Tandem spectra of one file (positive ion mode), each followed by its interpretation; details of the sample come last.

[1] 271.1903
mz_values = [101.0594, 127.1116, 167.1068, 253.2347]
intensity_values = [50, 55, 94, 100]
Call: Assigned ions: 167.1068 C10H15O2+, 127.1116 C8H15O+. Ion formula probably C15H27O4+. Estimated probability 0.64. The spectrum may be mixed. Retention time: 1.0 min. CE 30.

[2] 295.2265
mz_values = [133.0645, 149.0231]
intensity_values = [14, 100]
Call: Ion formula probably C18H31O3+. This scan alone may not settle the call. The spectrum may be mixed. Retention time: 1.0 min. CE 30.

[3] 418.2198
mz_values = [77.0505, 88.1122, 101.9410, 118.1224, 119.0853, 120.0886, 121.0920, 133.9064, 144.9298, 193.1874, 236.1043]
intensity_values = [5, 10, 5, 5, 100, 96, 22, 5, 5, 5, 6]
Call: Fragments with one fitting formula: 119.0853 C9H11+, 118.1224 C6H16NO+, 88.1122 C5H14N+. The spectrum may be mixed. Retention time: 1.0 min. CE 30.

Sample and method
Organism or sample type: Caenorhabditis elegans
Mass spectrometer: Thermo Orbitrap ID-X Tribrid
Medium: NGM plates with OP50, 51 mM NaCl
Time: day 1 adult
Material: whole worms (day 1 adults)
Method: positive mode lipidomics, C18
Genotype: wild type
Run details: sample source: C.Elegans tissue
Dataset: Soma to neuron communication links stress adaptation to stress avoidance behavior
